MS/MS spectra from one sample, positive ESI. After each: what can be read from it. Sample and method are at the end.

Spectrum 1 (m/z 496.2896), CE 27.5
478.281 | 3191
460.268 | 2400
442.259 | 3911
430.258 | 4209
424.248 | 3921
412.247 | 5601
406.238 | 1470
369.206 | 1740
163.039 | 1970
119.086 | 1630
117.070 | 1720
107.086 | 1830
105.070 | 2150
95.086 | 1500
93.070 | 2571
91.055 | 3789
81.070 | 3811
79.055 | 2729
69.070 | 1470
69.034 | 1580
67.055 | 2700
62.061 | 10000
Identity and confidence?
Tentative composition C26H42NO8+. Confidence 0.83.
Peaks: 478.281 = C26H40NO7+; 442.259 = C26H36NO5+; 430.258 = C22H38O8+•; 424.248 = C26H34NO4+; 412.247 = C22H36O7+•; 406.238 = C26H32NO3+; 369.206 = C23H29O4+; 163.039 = C9H7O3+; 119.086 = C9H11+; 117.070 = C9H9+; 107.086 = C8H11+; 105.070 = C8H9+; 95.086 = C7H11+; 93.070 = C7H9+; 91.055 = C7H7+; 81.070 = C6H9+; 79.055 = C6H7+; 69.070 = C5H9+; 69.034 = C4H5O+; 67.055 = C5H7+; 62.061 = C2H8NO+

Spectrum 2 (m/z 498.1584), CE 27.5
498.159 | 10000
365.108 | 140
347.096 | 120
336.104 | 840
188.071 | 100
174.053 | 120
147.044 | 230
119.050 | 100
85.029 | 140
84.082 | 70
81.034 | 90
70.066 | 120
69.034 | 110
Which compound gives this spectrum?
Mass differences fit C12H20O10 to 174.053. Low-mass fragments fit 85.029 C4H5O2+, 81.034 C5H5O+. Candidate ion formulas, none certain: C20H29NNaO12+ 0.35. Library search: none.

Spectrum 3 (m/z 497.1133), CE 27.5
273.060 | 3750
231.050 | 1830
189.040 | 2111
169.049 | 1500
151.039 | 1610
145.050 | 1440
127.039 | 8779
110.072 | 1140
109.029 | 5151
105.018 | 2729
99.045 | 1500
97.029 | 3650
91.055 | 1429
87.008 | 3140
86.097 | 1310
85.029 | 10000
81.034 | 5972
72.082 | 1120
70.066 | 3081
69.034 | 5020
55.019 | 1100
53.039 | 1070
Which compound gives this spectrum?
Low-mass fragments fit 151.039 C8H7O3+, 145.050 C6H9O4+, 127.039 C6H7O3+, 110.072 C5H8N3+, 109.029 C6H5O2+, 105.018 C3H5O4+, 99.045 C5H7O2+, 97.029 C5H5O2+, 91.055 C7H7+, 87.008 C3H3O3+, 86.097 C5H12N+, 85.029 C4H5O2+, 81.034 C5H5O+. Formula: undetermined. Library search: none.

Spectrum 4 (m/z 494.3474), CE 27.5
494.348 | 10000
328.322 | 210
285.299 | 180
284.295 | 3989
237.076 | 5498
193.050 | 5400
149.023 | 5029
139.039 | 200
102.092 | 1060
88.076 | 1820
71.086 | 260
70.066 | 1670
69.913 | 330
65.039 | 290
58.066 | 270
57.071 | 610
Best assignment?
Tentative composition C28H48NO6+. Confidence 0.65.
Peaks: 494.348 = C28H48NO6+ (precursor); 284.295 = C18H38NO+; 237.076 = C12H13O5+; 193.050 = C10H9O4+; 149.023 = C8H5O3+; 102.092 = C5H12NO+; 88.076 = C4H10NO+; 71.086 = C5H11+; 70.066 = C4H8N+; 65.039 = C5H5+; 58.066 = C3H8N+; 57.071 = C4H9+

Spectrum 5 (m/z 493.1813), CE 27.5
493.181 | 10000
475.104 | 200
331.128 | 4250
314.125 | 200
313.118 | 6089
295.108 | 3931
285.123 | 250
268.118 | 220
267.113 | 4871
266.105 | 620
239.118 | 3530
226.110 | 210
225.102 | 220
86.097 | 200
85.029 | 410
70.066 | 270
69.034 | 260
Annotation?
Ion C23H29N2O10+, likely [M+H]+ of C23H28N2O10; structure open. Confidence 0.76.
Peaks: 493.181 = C23H29N2O10+ (precursor); 313.118 = C17H17N2O4+; 295.108 = C17H15N2O3+; 267.113 = C16H15N2O2+; 266.105 = C16H14N2O2+•; 239.118 = C15H15N2O+; 85.029 = C4H5O2+; 70.066 = C4H8N+; 69.034 = C4H5O+

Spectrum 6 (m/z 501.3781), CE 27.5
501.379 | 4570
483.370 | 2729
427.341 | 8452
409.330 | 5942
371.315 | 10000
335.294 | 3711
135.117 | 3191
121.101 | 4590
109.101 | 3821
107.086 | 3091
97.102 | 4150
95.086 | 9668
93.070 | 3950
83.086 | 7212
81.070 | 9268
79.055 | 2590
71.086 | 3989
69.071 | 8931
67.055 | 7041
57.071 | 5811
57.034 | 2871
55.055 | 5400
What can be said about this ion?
Mass differences fit H2O to 483.370. Low-mass fragments fit 135.117 C10H15+, 121.101 C9H13+, 109.101 C8H13+, 107.086 C8H11+, 97.102 C7H13+, 95.086 C7H11+, 93.070 C7H9+, 83.086 C6H11+, 81.070 C6H9+, 79.055 C6H7+. Formula: undetermined. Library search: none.

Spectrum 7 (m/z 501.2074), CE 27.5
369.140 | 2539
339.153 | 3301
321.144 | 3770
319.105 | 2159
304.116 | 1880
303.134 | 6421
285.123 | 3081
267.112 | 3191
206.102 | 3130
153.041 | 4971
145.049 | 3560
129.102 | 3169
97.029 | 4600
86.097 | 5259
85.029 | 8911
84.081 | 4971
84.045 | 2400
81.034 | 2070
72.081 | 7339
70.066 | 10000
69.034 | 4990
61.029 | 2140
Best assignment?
Low-mass fragments fit 129.102 C6H13N2O+, 97.029 C5H5O2+, 86.097 C5H12N+, 85.029 C4H5O2+, 84.081 C5H10N+, 84.045 C4H6NO+. Formula: undetermined. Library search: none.

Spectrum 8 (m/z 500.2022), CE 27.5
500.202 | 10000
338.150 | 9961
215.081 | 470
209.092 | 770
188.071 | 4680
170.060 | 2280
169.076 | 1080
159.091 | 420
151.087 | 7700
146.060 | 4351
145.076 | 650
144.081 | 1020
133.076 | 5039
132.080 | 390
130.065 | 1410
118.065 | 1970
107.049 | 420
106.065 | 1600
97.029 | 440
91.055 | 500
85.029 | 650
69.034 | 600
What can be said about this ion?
Mass differences fit C6H10O5 to 338.150. Low-mass fragments fit 151.087 C8H11N2O+, 146.060 C9H8NO+, 144.081 C10H10N+, 133.076 C8H9N2+, 130.065 C9H8N+, 118.065 C8H8N+, 106.065 C7H8N+, 91.055 C7H7+, 85.029 C4H5O2+. Formula: undetermined. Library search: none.

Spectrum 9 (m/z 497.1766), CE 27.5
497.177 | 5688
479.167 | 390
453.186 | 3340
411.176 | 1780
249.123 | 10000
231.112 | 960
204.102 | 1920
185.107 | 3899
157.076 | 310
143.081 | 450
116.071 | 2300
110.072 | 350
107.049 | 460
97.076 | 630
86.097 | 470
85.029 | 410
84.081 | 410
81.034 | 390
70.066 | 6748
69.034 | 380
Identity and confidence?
Low-mass fragments fit 116.071 C5H10NO2+, 97.076 C5H9N2+. Formula: undetermined. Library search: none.

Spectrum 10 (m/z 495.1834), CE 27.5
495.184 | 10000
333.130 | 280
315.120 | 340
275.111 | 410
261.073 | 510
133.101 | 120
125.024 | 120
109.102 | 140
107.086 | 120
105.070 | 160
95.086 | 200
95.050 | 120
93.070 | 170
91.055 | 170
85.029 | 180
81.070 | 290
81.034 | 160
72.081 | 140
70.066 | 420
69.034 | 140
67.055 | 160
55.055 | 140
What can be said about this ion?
Low-mass fragments fit 133.101 C10H13+, 125.024 C6H5O3+, 109.102 C8H13+, 107.086 C8H11+, 105.070 C8H9+, 95.086 C7H11+, 95.050 C6H7O+, 93.070 C7H9+, 91.055 C7H7+, 85.029 C4H5O2+, 81.070 C6H9+, 81.034 C5H5O+, 69.034 C4H5O+. Formula: undetermined. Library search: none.

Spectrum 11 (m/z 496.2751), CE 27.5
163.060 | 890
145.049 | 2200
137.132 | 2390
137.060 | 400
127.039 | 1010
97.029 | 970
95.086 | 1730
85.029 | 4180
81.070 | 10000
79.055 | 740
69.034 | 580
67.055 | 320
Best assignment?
Tentatively Jasminoside N, CC(C)=CCCC(C)=CCOC1OC(COC2OC(CO)C(O)C(O)C2O)C(O)C(O)C1O or a related isomer (C22H38O11, [M+NH4]+). Likely class: Prenol lipids. Confidence 0.51.
Candidates for C22H38O11 [M+NH4]+, with the chance of each: Jasminoside N, CC(C)=CCCC(C)=CCOC1OC(COC2OC(CO)C(O)C(O)C2O)C(O)C(O)C1O, p=0.12; C=CC(C)(CCC=C(C)C)OC1OC(CO)C(OC2OC(CO)C(O)C(O)C2O)C(O)C1O, p=0.09; CC(C)=CCCC(C)=CCOC1OC(CO)C(OC2OC(CO)C(O)C(O)C2O)C(O)C1O, p=0.06; C=CC(C)(CCC=C(C)C)OC1OC(COC2OC(CO)C(O)C(O)C2O)C(O)C(O)C1O (in silico), p=0.03; not listed, p=0.70
Peaks: 163.060 = C6H11O5+; 145.049 = C6H9O4+; 137.132 = C10H17+; 137.060 = C8H9O2+; 127.039 = C6H7O3+; 97.029 = C5H5O2+; 95.086 = C7H11+; 85.029 = C4H5O2+; 81.070 = C6H9+; 79.055 = C6H7+; 69.034 = C4H5O+

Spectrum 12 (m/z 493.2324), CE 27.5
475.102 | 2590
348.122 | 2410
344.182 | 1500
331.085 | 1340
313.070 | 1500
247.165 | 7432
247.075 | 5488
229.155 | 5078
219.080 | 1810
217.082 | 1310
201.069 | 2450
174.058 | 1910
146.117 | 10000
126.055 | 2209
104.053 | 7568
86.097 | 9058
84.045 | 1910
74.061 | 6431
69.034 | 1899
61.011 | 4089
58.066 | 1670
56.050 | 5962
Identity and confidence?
Low-mass fragments fit 146.117 C7H16NO2+, 126.055 C6H8NO2+, 86.097 C5H12N+, 84.045 C4H6NO+. Candidate ion formulas, none certain: C20H37N4O8S+ 0.08. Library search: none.

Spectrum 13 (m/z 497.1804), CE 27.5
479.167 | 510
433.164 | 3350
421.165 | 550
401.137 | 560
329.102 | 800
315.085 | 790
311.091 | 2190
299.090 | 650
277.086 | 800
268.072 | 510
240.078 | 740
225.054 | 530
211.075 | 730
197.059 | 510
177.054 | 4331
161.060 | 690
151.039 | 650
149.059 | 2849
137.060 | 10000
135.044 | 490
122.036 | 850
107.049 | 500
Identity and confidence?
Ion C27H29O9+, likely [M+H]+ of C27H28O9; structure open. Confidence 0.86.
Peaks: 433.164 = C26H25O6+; 421.165 = C25H25O6+; 277.086 = C18H13O3+; 225.054 = C14H9O3+; 211.075 = C14H11O2+; 197.059 = C13H9O2+; 177.054 = C10H9O3+; 161.060 = C10H9O2+; 151.039 = C8H7O3+; 149.059 = C9H9O2+; 137.060 = C8H9O2+; 135.044 = C8H7O2+; 107.049 = C7H7O+

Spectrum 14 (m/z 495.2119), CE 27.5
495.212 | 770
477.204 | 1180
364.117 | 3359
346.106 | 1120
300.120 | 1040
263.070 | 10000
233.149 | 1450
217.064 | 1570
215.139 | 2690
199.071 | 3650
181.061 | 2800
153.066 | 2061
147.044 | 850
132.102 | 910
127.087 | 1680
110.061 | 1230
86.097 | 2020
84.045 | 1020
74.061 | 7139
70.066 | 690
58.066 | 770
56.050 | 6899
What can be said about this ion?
Mass differences fit H2O to 477.204. Low-mass fragments fit 153.066 C7H9N2O2+, 132.102 C6H14NO2+, 127.087 C6H11N2O+, 110.061 C6H8NO+, 86.097 C5H12N+, 84.045 C4H6NO+. Formula: undetermined. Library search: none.

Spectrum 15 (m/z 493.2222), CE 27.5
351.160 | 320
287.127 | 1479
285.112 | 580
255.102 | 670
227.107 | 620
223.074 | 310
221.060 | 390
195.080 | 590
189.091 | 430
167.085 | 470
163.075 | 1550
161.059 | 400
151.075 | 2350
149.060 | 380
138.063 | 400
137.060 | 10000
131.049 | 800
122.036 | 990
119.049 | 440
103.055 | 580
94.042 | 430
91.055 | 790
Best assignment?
Tentative composition C29H33O7+. Confidence 0.81.
Peaks: 285.112 = C17H17O4+; 255.102 = C16H15O3+; 227.107 = C15H15O2+; 195.080 = C14H11O+; 189.091 = C12H13O2+; 167.085 = C13H11+; 163.075 = C10H11O2+; 161.059 = C10H9O2+; 151.075 = C9H11O2+; 137.060 = C8H9O2+; 131.049 = C9H7O+; 119.049 = C8H7O+; 103.055 = C8H7+; 91.055 = C7H7+

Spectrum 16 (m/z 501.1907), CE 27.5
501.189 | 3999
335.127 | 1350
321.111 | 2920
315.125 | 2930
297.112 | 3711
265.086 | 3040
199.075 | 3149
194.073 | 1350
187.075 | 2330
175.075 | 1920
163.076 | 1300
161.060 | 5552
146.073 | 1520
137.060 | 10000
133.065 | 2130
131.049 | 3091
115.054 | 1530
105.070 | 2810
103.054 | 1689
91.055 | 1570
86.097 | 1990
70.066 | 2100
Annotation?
Low-mass fragments fit 115.054 C9H7+, 105.070 C8H9+, 103.054 C8H7+, 91.055 C7H7+, 86.097 C5H12N+. Formula: undetermined. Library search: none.

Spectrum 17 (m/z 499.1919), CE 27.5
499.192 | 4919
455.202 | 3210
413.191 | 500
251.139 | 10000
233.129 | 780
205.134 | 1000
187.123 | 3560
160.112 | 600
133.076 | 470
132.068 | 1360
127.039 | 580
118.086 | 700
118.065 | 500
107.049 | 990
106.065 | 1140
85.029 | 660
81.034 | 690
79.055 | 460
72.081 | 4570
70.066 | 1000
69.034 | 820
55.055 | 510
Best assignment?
Low-mass fragments fit 160.112 C11H14N+, 127.039 C6H7O3+, 118.086 C5H12NO2+, 107.049 C7H7O+, 106.065 C7H8N+, 85.029 C4H5O2+, 81.034 C5H5O+. Formula: undetermined. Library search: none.

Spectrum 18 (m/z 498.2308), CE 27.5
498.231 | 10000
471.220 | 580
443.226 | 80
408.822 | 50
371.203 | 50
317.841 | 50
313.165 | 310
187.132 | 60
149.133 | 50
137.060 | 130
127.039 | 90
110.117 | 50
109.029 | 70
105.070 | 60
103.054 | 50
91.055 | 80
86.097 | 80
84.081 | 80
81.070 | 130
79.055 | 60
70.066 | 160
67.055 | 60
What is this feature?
Low-mass fragments fit 149.133 C11H17+, 127.039 C6H7O3+, 109.029 C6H5O2+, 105.070 C8H9+, 103.054 C8H7+, 91.055 C7H7+, 81.070 C6H9+, 67.055 C5H7+. Formula: undetermined. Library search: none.

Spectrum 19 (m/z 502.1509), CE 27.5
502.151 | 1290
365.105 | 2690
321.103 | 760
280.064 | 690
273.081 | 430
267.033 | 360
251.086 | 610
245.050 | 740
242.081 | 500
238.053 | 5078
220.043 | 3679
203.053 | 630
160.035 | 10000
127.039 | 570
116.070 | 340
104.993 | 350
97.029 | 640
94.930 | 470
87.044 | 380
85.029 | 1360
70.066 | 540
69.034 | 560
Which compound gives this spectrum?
Low-mass fragments fit 127.039 C6H7O3+, 97.029 C5H5O2+, 85.029 C4H5O2+, 70.066 C4H8N+, 69.034 C4H5O+. Formula: undetermined. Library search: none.

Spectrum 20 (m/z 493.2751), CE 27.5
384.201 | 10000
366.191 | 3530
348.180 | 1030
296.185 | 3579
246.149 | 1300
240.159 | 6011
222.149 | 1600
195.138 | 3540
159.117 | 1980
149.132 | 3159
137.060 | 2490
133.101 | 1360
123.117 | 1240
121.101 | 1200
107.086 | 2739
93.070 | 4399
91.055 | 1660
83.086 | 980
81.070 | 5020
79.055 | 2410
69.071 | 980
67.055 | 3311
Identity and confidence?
Low-mass fragments fit 159.117 C12H15+, 149.132 C11H17+, 133.101 C10H13+, 123.117 C9H15+, 121.101 C9H13+, 107.086 C8H11+, 93.070 C7H9+, 91.055 C7H7+, 83.086 C6H11+, 81.070 C6H9+, 79.055 C6H7+. Formula: undetermined. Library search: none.

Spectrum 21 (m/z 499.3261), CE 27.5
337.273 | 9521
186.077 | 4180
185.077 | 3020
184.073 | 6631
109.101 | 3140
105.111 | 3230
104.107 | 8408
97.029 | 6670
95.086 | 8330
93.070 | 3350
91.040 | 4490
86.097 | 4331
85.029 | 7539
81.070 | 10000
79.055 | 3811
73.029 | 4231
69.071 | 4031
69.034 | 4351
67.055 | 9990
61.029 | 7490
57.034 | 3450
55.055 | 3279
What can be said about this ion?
Mass differences fit C6H10O5 to 337.273. Low-mass fragments fit 109.101 C8H13+, 104.107 C5H14NO+, 97.029 C5H5O2+, 95.086 C7H11+, 93.070 C7H9+, 91.040 C3H7O3+, 86.097 C5H12N+, 85.029 C4H5O2+, 81.070 C6H9+. Formula: undetermined. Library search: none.

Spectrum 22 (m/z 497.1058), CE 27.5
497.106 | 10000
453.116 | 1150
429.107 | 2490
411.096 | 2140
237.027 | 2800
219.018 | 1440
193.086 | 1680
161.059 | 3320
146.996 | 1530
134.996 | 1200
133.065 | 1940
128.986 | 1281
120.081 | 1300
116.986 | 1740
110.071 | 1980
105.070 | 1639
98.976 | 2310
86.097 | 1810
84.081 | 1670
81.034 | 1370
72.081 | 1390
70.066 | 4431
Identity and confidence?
Mass differences fit CO2 to 453.116. Low-mass fragments fit 133.065 C9H9O+, 120.081 C8H10N+, 110.071 C5H8N3+, 105.070 C8H9+, 84.081 C5H10N+, 81.034 C5H5O+. Formula: undetermined. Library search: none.

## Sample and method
Organism listed for the study: Passiflora edulis
Acquired on: Q Exactive
Data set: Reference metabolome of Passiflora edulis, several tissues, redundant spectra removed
